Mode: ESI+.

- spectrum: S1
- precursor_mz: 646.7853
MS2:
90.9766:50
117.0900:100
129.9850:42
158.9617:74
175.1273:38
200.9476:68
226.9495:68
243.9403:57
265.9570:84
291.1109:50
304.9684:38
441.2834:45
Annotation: Likely inorganic or metal-containing ion. Elutes at 10.9 min.

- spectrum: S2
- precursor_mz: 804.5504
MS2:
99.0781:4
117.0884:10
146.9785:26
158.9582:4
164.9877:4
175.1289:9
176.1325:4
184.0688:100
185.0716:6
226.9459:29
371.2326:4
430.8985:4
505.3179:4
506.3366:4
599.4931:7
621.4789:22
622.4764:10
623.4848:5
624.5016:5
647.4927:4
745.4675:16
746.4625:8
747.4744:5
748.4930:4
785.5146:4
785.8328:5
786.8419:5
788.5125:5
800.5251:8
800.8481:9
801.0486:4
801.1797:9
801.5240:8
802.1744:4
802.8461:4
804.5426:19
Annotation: Tentative composition C46H79NO8P+. Some main peaks are unassigned, so the spectrum may be mixed. Elutes at 9.8 min.

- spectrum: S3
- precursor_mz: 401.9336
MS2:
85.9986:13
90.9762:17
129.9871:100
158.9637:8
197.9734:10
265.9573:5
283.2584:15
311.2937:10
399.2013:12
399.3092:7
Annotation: Likely inorganic or metal-containing ion. Elutes at 11.5 min.

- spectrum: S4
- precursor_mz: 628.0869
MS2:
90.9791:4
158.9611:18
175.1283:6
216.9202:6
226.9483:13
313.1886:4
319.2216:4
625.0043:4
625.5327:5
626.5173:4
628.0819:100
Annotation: Likely inorganic or metal-containing ion. Elutes at 10.6 min.

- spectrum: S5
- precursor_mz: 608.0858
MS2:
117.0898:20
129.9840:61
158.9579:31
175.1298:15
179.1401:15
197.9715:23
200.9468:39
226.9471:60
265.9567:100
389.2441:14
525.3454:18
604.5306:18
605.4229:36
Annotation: Likely inorganic or metal-containing ion. Elutes at 10.4 min.

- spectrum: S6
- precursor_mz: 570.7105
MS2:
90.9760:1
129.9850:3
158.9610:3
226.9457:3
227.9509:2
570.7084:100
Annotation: Likely inorganic or metal-containing ion. Elutes at 9.9 min.

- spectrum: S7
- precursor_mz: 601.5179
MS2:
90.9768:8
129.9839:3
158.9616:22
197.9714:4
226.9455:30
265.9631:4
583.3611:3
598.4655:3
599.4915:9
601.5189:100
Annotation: Likely inorganic or metal-containing ion. Elutes at 10.3 min.

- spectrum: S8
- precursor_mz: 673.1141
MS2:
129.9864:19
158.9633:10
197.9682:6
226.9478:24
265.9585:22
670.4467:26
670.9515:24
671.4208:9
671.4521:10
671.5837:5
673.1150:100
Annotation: Likely inorganic or metal-containing ion. Elutes at 10.4 min.

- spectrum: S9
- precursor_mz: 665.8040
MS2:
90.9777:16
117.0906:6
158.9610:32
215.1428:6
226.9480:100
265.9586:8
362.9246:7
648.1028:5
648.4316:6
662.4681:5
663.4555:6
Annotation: Likely inorganic or metal-containing ion. Elutes at 11.2 min.

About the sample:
Source: Mus musculus
Mass spectrometer: impact
Preparation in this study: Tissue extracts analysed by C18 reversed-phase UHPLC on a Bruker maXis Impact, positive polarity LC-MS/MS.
Material: uterus
Method: C18 RP-UHPLC positive maXis Impact
Treatment: Trichomonas colonization
